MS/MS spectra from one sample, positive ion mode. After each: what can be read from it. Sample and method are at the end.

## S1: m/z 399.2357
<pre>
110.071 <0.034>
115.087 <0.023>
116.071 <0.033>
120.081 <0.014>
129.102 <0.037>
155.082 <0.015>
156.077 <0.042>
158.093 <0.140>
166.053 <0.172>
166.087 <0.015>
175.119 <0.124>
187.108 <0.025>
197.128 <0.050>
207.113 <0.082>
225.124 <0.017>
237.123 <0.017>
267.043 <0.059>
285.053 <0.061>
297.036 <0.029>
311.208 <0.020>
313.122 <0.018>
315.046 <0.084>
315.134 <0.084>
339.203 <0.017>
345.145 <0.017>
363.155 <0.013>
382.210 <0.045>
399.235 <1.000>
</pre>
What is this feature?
Likely formula C17H30N6O5 ([M+H]+, ion C17H31N6O5+). This scan alone may not settle the call. Confidence 0.88. Retention time: 55 s.
Candidates for C17H30N6O5 [M+H]+, with the chance of each: CC(C)CC(NC(=O)C1CCC(=O)N1)C(=O)NC(CCCN=C(N)N)C(=O)O (11%); none of these (89%)
Peak assignments: 110.071 C5H8N3+; 115.087 C5H11N2O+; 116.071 C5H10NO2+; 120.081 C8H10N+; 155.082 C7H11N2O2+; 156.077 C6H10N3O2+; 158.093 C6H12N3O2+; 166.053 C11H6N2+•; 166.087 C9H12NO2+; 175.119 C6H15N4O2+; 187.108 C8H15N2O3+; 197.128 C10H17N2O2+; 207.113 C11H15N2O2+; 225.124 C11H17N2O3+; 237.123 C12H17N2O3+; 311.208 C15H27N4O3+ loss of C2H4N2O2; 339.203 C16H27N4O4+ loss of CH4N2O; 382.210 C17H28N5O5+ loss of NH3; 399.235 C17H31N6O5+ precursor

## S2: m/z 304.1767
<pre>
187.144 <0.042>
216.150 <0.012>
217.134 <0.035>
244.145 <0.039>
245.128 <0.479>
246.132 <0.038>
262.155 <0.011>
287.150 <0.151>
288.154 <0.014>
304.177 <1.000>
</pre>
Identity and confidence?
Tentatively N=C(N)NCCCC1NC(=O)C(Cc2ccccc2)NC1=O or a related isomer (C15H21N5O2, [M+H]+). Confidence 0.66. Retention time: 56 s.
Candidates for C15H21N5O2 [M+H]+, with the chance of each: N=C(N)NCCCC1NC(=O)C(Cc2ccccc2)NC1=O (66%); none of these (34%)
Peak assignments: 187.144 C9H19N2O2+; 217.134 C13H17N2O+ loss of C2H5N3O; 244.145 C14H18N3O+ loss of CH4N2O; 245.128 C14H17N2O2+ loss of CH5N3; 287.150 C15H19N4O2+ loss of NH3; 304.177 C15H22N5O2+ precursor

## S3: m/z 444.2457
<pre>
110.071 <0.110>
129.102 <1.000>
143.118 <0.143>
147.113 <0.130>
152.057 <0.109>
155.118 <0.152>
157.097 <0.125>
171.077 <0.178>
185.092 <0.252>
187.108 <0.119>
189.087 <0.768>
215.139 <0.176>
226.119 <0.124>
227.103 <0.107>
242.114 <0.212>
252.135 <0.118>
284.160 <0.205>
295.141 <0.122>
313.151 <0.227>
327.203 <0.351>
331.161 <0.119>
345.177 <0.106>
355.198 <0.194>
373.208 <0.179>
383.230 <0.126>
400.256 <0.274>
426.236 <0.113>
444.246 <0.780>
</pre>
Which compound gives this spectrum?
Best ion formula, uncertain: C19H34N5O7+. Confidence 0.80. Retention time: 56 s.
Peak assignments: 110.071 C5H8N3+; 143.118 C7H15N2O+; 147.113 C6H15N2O2+; 152.057 C5H6N5O+; 155.118 C8H15N2O+; 157.097 C7H13N2O2+; 171.077 C7H11N2O3+; 185.092 C8H13N2O3+; 187.108 C8H15N2O3+; 189.087 C7H13N2O4+; 215.139 C10H19N2O3+; 226.119 C10H16N3O3+; 227.103 C10H15N2O4+; 242.114 C10H16N3O4+; 252.135 C12H18N3O3+; 284.160 C13H22N3O4+; 295.141 C13H19N4O4+; 313.151 C13H21N4O5+; 327.203 C15H27N4O4+; 331.161 C13H23N4O6+; 345.177 C14H25N4O6+ loss of C5H9NO; 355.198 C16H27N4O5+ loss of C3H7NO2; 373.208 C16H29N4O6+ loss of C3H5NO; 383.230 C18H31N4O5+ loss of CH3NO2; 400.256 C18H34N5O5+ loss of CO2; 426.236 C19H32N5O6+ loss of H2O; 444.246 C19H34N5O7+ precursor

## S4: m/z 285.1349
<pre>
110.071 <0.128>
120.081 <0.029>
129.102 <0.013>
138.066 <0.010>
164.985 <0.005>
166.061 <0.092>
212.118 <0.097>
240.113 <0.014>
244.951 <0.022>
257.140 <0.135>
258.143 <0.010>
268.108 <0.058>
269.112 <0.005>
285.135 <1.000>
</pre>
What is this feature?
Tentatively CYCLO(-HIS-PHE), O=C1NC(Cc2cnc[nH]2)C(=O)NC1Cc1ccccc1 or a related isomer (C15H16N4O2, [M+H]+). Class: Carboxylic acids and derivatives. Confidence 0.65. Retention time: 58 s.
Candidates, with the chance of each: CYCLO(-HIS-PHE), O=C1NC(Cc2cnc[nH]2)C(=O)NC1Cc1ccccc1 as [M+H]+ (65%); Phe-his, NC(Cc1ccccc1)C(=O)NC(Cc1cnc[nH]1)C(=O)O as [M+H-H2O]+ (7%); none of these (28%)
Peak assignments: 110.071 C5H8N3+; 120.081 C8H10N+; 138.066 C6H8N3O+; 166.061 C7H8N3O2+; 212.118 C13H14N3+ loss of C2H3NO2; 240.113 C14H14N3O+ loss of CH3NO; 257.140 C14H17N4O+ loss of CO; 268.108 C15H14N3O2+ loss of NH3; 285.135 C15H17N4O2+ precursor

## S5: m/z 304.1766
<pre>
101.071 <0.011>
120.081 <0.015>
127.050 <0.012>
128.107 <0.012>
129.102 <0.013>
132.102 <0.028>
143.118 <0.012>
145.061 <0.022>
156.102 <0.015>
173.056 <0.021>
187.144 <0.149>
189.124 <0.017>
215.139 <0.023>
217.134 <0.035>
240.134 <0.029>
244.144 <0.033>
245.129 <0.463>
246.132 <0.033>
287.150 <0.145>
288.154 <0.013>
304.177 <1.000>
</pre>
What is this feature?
Tentatively N=C(N)NCCCC1NC(=O)C(Cc2ccccc2)NC1=O or a related isomer (C15H21N5O2, [M+H]+). Class: Carboxylic acids and derivatives. Confidence 0.63. Retention time: 62 s.
Candidates for C15H21N5O2 [M+H]+, with the chance of each: N=C(N)NCCCC1NC(=O)C(Cc2ccccc2)NC1=O (63%); none of these (37%)
Peak assignments: 132.102 C6H14NO2+; 187.144 C9H19N2O2+; 217.134 C13H17N2O+ loss of C2H5N3O; 244.144 C14H18N3O+ loss of CH4N2O; 245.129 C14H17N2O2+ loss of CH5N3; 287.150 C15H19N4O2+ loss of NH3; 304.177 C15H22N5O2+ precursor

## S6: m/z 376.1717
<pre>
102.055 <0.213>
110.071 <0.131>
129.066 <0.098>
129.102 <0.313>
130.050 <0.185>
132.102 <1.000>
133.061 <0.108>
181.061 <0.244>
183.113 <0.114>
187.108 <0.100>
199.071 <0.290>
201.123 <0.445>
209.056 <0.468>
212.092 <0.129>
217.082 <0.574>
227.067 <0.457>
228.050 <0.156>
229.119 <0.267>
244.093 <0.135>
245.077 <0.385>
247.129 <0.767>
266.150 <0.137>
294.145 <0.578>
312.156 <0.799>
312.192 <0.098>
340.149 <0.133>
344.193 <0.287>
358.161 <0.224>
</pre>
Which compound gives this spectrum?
Tentatively Asp-Glu-Ile, CCC(C)C(NC(=O)C(CCC(=O)O)NC(=O)C(N)CC(=O)O)C(=O)O or a related isomer (C15H25N3O8, [M+H]+). Confidence 0.50. Retention time: 62 s.
Peak assignments: 102.055 C4H8NO2+; 110.071 C5H8N3+; 129.066 C5H9N2O2+; 130.050 C5H8NO3+; 132.102 C6H14NO2+; 133.061 C4H9N2O3+; 181.061 C8H9N2O3+; 183.113 C9H15N2O2+; 187.108 C8H15N2O3+; 199.071 C8H11N2O4+; 201.123 C9H17N2O3+; 212.092 C10H14NO4+; 217.082 C8H13N2O5+; 227.067 C9H11N2O5+; 228.050 C9H10NO6+; 229.119 C10H17N2O4+; 244.093 C9H14N3O5+; 245.077 C9H13N2O6+; 247.129 C10H19N2O5+; 266.150 C13H20N3O3+; 294.145 C14H20N3O4+ loss of CH6O4; 312.156 C14H22N3O5+ loss of CH2O2 + H2O; 340.149 C15H22N3O6+ loss of 2 H2O; 358.161 C15H24N3O7+ loss of H2O

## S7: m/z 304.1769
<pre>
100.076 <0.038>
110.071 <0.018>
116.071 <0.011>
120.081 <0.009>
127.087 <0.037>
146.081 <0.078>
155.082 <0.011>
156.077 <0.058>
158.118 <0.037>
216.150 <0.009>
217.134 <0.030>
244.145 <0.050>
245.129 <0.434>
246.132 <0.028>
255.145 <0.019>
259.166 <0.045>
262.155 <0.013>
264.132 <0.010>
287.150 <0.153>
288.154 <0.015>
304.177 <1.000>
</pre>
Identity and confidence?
Tentatively N=C(N)NCCCC1NC(=O)C(Cc2ccccc2)NC1=O or a related isomer (C15H21N5O2, [M+H]+). Class: Carboxylic acids and derivatives. Confidence 0.64. Retention time: 79 s.
Candidates for C15H21N5O2 [M+H]+, with the chance of each: N=C(N)NCCCC1NC(=O)C(Cc2ccccc2)NC1=O (64%); none of these (36%)
Peak assignments: 100.076 C5H10NO+; 110.071 C5H8N3+; 127.087 C6H11N2O+; 156.077 C6H10N3O2+; 158.118 C8H16NO2+; 217.134 C13H17N2O+ loss of C2H5N3O; 244.145 C14H18N3O+ loss of CH4N2O; 245.129 C14H17N2O2+ loss of CH5N3; 287.150 C15H19N4O2+ loss of NH3; 304.177 C15H22N5O2+ precursor

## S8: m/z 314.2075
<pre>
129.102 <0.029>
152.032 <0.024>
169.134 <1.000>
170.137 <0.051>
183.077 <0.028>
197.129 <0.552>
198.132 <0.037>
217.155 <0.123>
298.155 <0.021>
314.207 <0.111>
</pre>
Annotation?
[M+H]+ of C15H27N3O4; probably Pro-Val-Val, CC(C)C(NC(=O)C(NC(=O)C1CCCN1)C(C)C)C(=O)O or a near isomer. Class: Polypeptides. Confidence 0.79. Retention time: 80 s.
Candidates for C15H27N3O4 [M+H]+, with the chance of each: Pro-Val-Val, CC(C)C(NC(=O)C(NC(=O)C1CCCN1)C(C)C)C(=O)O (79%); none of these (21%)
Peak assignments: 169.134 C9H17N2O+; 197.129 C10H17N2O2+; 217.155 C10H21N2O3+ loss of C5H7NO; 314.207 C15H28N3O4+ precursor

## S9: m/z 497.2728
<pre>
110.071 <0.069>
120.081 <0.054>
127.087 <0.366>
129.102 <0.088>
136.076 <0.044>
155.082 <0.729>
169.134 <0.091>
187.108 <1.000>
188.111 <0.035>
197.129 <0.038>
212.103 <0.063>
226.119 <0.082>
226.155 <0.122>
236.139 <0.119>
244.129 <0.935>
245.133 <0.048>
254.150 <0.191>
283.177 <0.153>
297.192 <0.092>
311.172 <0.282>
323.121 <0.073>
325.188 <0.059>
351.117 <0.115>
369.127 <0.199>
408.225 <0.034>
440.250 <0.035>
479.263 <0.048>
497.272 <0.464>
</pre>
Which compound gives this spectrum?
[M+H]+ of C22H36N6O7; probably CC(NC(=O)C1CCCN1C(=O)CNC(=O)C(NC(=O)C1CCCN1C(=O)CN)C(C)C)C(=O)O or a near isomer. Confidence 0.74. Retention time: 81 s.
Candidates for C22H36N6O7 [M+H]+, with the chance of each: CC(NC(=O)C1CCCN1C(=O)CNC(=O)C(NC(=O)C1CCCN1C(=O)CN)C(C)C)C(=O)O (74%); none of these (26%)
Peak assignments: 110.071 C5H8N3+; 120.081 C8H10N+; 127.087 C6H11N2O+; 136.076 C8H10NO+; 155.082 C7H11N2O2+; 169.134 C9H17N2O+; 187.108 C8H15N2O3+; 212.103 C9H14N3O3+; 226.119 C10H16N3O3+; 226.155 C11H20N3O2+; 236.139 C12H18N3O2+; 244.129 C10H18N3O4+; 254.150 C12H20N3O3+; 283.177 C13H23N4O3+; 311.172 C14H23N4O4+; 325.188 C15H25N4O4+; 351.117 C14H17N5O6+•; 369.127 C14H19N5O7+•; 479.263 C22H35N6O6+ loss of H2O; 497.272 C22H37N6O7+ precursor

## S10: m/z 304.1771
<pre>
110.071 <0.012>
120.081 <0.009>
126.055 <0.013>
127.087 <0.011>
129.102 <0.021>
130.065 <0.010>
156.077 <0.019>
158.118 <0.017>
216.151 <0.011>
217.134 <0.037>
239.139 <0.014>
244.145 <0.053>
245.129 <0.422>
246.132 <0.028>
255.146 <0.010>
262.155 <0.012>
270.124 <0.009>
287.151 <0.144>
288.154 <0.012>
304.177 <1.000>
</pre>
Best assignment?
Tentatively N=C(N)NCCCC1NC(=O)C(Cc2ccccc2)NC1=O or a related isomer (C15H21N5O2, [M+H]+). Confidence 0.64. Retention time: 84 s.
Candidates for C15H21N5O2 [M+H]+, with the chance of each: N=C(N)NCCCC1NC(=O)C(Cc2ccccc2)NC1=O (64%); none of these (36%)
Peak assignments: 156.077 C6H10N3O2+; 158.118 C8H16NO2+; 217.134 C13H17N2O+ loss of C2H5N3O; 244.145 C14H18N3O+ loss of CH4N2O; 245.129 C14H17N2O2+ loss of CH5N3; 287.151 C15H19N4O2+ loss of NH3; 304.177 C15H22N5O2+ precursor

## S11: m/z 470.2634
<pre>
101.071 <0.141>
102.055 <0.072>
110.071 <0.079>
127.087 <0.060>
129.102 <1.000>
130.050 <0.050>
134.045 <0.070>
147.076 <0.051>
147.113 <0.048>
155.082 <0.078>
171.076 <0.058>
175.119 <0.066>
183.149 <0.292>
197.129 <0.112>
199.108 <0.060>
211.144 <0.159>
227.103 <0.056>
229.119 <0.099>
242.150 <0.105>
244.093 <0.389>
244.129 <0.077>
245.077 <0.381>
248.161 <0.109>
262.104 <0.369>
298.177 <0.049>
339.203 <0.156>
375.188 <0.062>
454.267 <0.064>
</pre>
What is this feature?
Likely formula C21H35N5O7 ([M+H]+, ion C21H36N5O7+). This scan alone may not settle the call. Confidence 0.82. Retention time: 94 s.
Peak assignments: 101.071 C4H9N2O+; 102.055 C4H8NO2+; 110.071 C5H8N3+; 127.087 C6H11N2O+; 130.050 C5H8NO3+; 134.045 C4H8NO4+; 147.076 C5H11N2O3+; 147.113 C6H15N2O2+; 155.082 C7H11N2O2+; 171.076 C7H11N2O3+; 175.119 C6H15N4O2+; 183.149 C10H19N2O+; 197.129 C10H17N2O2+; 199.108 C9H15N2O3+; 211.144 C11H19N2O2+; 227.103 C10H15N2O4+; 229.119 C10H17N2O4+; 242.150 C11H20N3O3+; 244.093 C9H14N3O5+; 244.129 C10H18N3O4+; 245.077 C9H13N2O6+; 248.161 C10H22N3O4+; 262.104 C9H16N3O6+; 298.177 C14H24N3O4+; 339.203 C16H27N4O4+; 375.188 C15H27N4O7+ loss of C6H9N

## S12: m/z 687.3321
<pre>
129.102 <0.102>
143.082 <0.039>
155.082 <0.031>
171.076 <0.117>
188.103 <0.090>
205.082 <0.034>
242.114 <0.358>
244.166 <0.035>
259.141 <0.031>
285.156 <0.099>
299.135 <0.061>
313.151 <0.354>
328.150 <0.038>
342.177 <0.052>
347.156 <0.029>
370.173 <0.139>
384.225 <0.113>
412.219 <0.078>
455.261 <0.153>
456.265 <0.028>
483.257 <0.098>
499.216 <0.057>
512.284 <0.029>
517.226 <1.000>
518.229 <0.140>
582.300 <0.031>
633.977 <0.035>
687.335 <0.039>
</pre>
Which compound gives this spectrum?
Likely formula C28H46N8O12 ([M+H]+, ion C28H47N8O12+). Confidence 0.71. Retention time: 98 s.
Peak assignments: 171.076 C7H11N2O3+; 188.103 C7H14N3O3+; 242.114 C10H16N3O4+; 285.156 C12H21N4O4+; 313.151 C13H21N4O5+; 370.173 C15H24N5O6+; 517.226 C20H33N6O10+; 687.335 C28H47N8O12+ precursor

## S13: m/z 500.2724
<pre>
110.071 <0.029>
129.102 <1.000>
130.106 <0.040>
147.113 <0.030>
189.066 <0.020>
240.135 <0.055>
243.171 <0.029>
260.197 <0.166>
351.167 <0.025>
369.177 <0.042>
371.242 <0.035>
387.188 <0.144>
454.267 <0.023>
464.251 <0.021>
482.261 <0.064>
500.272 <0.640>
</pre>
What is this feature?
Best ion formula, uncertain: C22H38N5O8+. Confidence 0.53. Retention time: 104 s.
Peak assignments: 240.135 C11H18N3O3+; 260.197 C12H26N3O3+; 369.177 C16H25N4O6+; 387.188 C16H27N4O7+; 482.261 C22H36N5O7+ loss of H2O; 500.272 C22H38N5O8+ precursor

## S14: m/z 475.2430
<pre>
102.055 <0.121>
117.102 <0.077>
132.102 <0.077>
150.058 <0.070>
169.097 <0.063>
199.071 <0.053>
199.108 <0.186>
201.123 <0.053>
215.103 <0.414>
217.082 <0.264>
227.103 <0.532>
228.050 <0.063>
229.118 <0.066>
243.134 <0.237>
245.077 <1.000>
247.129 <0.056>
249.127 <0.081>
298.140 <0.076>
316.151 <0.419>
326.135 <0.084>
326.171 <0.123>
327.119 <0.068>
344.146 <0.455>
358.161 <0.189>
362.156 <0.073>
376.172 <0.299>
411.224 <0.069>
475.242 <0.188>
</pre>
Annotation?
Fragments with one fitting formula: 169.097 C8H13N2O2+, 132.102 C6H14NO2+, 117.102 C5H13N2O+, 102.055 C4H8NO2+. Retention time: 108 s.

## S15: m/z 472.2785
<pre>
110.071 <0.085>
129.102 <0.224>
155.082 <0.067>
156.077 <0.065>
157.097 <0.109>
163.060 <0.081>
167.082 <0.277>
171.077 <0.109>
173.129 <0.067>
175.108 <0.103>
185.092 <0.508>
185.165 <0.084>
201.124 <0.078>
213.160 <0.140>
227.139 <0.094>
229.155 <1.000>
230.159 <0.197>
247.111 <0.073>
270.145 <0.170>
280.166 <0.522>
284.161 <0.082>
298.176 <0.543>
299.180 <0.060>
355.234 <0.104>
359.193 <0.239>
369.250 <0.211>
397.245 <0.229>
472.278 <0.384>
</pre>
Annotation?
Best ion formula, uncertain: C21H38N5O7+. Confidence 0.75. Retention time: 112 s.
Peak assignments: 110.071 C5H8N3+; 155.082 C7H11N2O2+; 156.077 C6H10N3O2+; 157.097 C7H13N2O2+; 163.060 C6H11O5+; 167.082 C8H11N2O2+; 171.077 C7H11N2O3+; 173.129 C8H17N2O2+; 175.108 C7H15N2O3+; 185.092 C8H13N2O3+; 185.165 C10H21N2O+; 201.124 C9H17N2O3+; 213.160 C11H21N2O2+; 227.139 C11H19N2O3+; 229.155 C11H21N2O3+; 247.111 C18H15O+; 270.145 C12H20N3O4+; 280.166 C14H22N3O3+; 284.161 C13H22N3O4+; 298.176 C14H24N3O4+; 355.234 C17H31N4O4+; 359.193 C15H27N4O6+; 369.250 C18H33N4O4+; 397.245 C19H33N4O5+ loss of C2H5NO2; 472.278 C21H38N5O7+ precursor

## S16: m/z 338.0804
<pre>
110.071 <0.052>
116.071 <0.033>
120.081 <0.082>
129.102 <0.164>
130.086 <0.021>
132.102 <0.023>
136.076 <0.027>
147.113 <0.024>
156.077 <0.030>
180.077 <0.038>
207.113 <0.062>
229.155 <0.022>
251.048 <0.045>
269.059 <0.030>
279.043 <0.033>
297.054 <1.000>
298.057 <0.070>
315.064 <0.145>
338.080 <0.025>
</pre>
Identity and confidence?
Formula candidates: C14H16N3O5S+, score 0.69. The first would be C14H15N3O5S as [M+H]+. Under C14H16N3O5S+: fragments: 297.054 C12H13N2O5S+, 251.048 C11H11N2O3S+, 207.113 C11H15N2O2+, 120.081 C8H10N+, 110.071 C5H8N3+. Retention time: 113 s.

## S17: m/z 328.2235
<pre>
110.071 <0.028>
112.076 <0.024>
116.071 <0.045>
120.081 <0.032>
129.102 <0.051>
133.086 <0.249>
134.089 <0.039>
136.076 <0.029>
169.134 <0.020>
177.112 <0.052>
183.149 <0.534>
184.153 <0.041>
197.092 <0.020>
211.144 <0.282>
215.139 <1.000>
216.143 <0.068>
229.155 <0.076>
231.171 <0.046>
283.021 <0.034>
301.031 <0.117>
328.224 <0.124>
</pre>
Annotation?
Tentatively CCC(C)C(NC(=O)C1CCCN1C(=O)C(N)C(C)C)C(=O)O or a related isomer (C16H29N3O4, [M+H]+). Confidence 0.52. Retention time: 118 s.
Candidates for C16H29N3O4 [M+H]+, with the chance of each: Ile-Pro-Val, CCC(C)C(N)C(=O)N1CCCC1C(=O)NC(C(=O)O)C(C)C (28%); Leu-Pro-Val, CC(C)CC(N)C(=O)N1CCCC1C(=O)NC(C(=O)O)C(C)C (14%); Diprotin B, CC(C)CC(NC(=O)C1CCCN1C(=O)C(N)C(C)C)C(=O)O (8%); CCC(C)C(NC(=O)C1CCCN1C(=O)C(N)C(C)C)C(=O)O (6%); none of these (44%)
Peak assignments: 116.071 C5H10NO2+; 183.149 C10H19N2O+; 211.144 C11H19N2O2+; 215.139 C10H19N2O3+; 229.155 C11H21N2O3+ loss of C5H9NO; 231.171 C11H23N2O3+ loss of C5H7NO; 328.224 C16H30N3O4+ precursor

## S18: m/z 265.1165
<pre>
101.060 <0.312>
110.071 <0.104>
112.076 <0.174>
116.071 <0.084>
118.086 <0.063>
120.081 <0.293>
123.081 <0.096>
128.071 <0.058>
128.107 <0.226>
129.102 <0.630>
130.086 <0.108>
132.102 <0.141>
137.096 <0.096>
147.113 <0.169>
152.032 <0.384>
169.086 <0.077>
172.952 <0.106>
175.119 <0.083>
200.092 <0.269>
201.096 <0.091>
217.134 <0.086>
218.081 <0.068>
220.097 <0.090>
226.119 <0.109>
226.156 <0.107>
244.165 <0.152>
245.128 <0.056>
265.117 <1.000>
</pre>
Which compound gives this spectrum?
Best ion formula, uncertain: C11H18N2NaO4+. Confidence 0.64. Retention time: 121 s.
Peak assignments: 101.060 C5H9O2+; 112.076 C6H10NO+; 116.071 C5H10NO2+; 118.086 C5H12NO2+; 120.081 C8H10N+; 123.081 C8H11O+; 128.071 C6H10NO2+; 128.107 C7H14NO+; 130.086 C6H12NO2+; 132.102 C6H14NO2+; 137.096 C9H13O+; 147.113 C6H15N2O2+; 152.032 C5H7NNaO3+; 169.086 C9H13O3+ loss of C2H5N2NaO; 200.092 C9H14NO4+ loss of C2H4NNa; 265.117 C11H18N2NaO4+ precursor

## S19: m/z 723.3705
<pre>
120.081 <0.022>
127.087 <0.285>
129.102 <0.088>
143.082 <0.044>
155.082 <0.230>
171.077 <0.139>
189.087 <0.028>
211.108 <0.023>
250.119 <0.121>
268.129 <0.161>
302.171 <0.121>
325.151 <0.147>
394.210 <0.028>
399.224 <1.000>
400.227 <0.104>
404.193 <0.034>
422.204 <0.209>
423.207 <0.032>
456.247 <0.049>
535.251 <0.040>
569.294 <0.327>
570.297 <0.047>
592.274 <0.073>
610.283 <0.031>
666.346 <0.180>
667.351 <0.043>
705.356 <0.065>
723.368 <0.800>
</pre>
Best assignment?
Fragments with one fitting formula: 171.077 C7H11N2O3+, 155.082 C7H11N2O2+, 127.087 C6H11N2O+. Retention time: 138 s.

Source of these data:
Sample origin: Pseudomonas sp. GV058
Acquired on: Q Exactive
This injection: strain: Pseudomonas sp. GV058; material: culture supernatant; extract: methanol-water (1:1); medium: R2A; method: C18 reverse phase, positive mode, Q Exactive
Dataset: Populus trees 153 microbial isolates
Keywords: Populus tree, Plant-microbiome
MassIVE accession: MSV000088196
